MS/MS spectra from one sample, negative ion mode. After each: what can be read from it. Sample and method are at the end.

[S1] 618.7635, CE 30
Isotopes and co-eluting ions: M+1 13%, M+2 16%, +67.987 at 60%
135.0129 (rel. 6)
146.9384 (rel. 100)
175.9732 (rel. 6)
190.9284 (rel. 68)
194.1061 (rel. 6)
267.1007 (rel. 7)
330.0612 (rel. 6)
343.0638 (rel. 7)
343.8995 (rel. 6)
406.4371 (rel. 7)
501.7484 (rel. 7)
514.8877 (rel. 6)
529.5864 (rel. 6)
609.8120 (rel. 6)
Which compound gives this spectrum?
Likely inorganic or metal-containing ion. Retention time: 0.1 min.

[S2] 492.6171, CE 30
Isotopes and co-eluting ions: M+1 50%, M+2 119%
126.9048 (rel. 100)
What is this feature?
Likely inorganic or metal-containing ion. Retention time: 0.6 min.

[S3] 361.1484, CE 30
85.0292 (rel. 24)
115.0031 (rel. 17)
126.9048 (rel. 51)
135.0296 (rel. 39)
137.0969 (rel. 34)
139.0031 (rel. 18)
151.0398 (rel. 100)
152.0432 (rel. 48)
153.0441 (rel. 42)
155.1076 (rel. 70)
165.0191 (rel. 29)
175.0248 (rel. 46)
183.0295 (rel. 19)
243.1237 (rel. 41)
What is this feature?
Formula: undetermined. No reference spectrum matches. The spectrum may be mixed. Retention time: 0.8 min.

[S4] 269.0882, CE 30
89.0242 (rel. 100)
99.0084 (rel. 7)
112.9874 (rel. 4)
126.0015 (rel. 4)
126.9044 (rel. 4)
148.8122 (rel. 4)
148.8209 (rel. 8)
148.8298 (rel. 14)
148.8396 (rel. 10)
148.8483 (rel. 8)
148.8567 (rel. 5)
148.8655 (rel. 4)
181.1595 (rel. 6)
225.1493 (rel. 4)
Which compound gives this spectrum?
Tentative composition C9H17O9-. The spectrum may be mixed. Retention time: 0.8 min.
Annotated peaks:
  112.9874 C4HO4-
  99.0084 C4H3O3-
  89.0242 C3H5O3-

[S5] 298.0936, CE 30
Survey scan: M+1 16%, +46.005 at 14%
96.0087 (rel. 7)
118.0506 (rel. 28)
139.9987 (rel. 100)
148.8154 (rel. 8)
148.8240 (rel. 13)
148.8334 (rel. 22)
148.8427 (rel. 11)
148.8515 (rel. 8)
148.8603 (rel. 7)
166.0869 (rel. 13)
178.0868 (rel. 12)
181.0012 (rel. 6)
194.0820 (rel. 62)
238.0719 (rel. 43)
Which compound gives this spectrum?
Tentative composition C13H16NO7-. Retention time: 0.8 min.
Annotated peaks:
  238.0719 C11H12NO5-
  194.0820 C10H12NO3-
  178.0868 C10H12NO2-
  166.0869 C9H12NO2-
  118.0506 C4H8NO3-
  96.0087 C4H2NO2-

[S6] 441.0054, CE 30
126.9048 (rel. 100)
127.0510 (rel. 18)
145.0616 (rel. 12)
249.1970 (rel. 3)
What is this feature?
Formula: undetermined. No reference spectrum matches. The spectrum may be mixed. Retention time: 0.8 min.

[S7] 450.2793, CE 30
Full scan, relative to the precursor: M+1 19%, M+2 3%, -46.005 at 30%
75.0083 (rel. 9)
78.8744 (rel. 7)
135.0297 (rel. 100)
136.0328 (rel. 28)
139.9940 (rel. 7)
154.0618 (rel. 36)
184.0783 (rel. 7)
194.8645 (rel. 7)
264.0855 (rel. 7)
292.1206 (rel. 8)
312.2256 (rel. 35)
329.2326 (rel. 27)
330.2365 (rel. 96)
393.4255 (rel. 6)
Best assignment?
Formula: undetermined. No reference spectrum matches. Retention time: 0.8 min.

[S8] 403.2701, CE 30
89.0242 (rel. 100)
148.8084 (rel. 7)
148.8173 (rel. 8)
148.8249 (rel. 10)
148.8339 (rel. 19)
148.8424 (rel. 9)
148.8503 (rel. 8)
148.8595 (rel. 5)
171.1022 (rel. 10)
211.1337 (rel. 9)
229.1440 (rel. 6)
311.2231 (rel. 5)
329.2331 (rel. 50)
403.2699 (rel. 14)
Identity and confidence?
The ion is C21H39O7-. This scan alone may not settle the call. The spectrum may be mixed. Retention time: 0.9 min.
Annotated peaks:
  403.2699 precursor
  329.2331 C18H33O5-
  311.2231 C18H31O4-
  229.1440 C12H21O4-
  211.1337 C12H19O3-
  171.1022 C9H15O3-
  89.0242 C3H5O3-

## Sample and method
Organism: Helicoverpa armigera
Acquired on: Thermo Fusion Tribrid Orbitrap
Study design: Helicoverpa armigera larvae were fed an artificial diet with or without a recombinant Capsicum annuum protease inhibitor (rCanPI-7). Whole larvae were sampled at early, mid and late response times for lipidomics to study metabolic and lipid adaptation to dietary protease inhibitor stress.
Medium: artificial diet
Treatment: artificial diet (control)
Time: early response (0.5-6 h)
Method: negative mode
Material: whole larvae
Project: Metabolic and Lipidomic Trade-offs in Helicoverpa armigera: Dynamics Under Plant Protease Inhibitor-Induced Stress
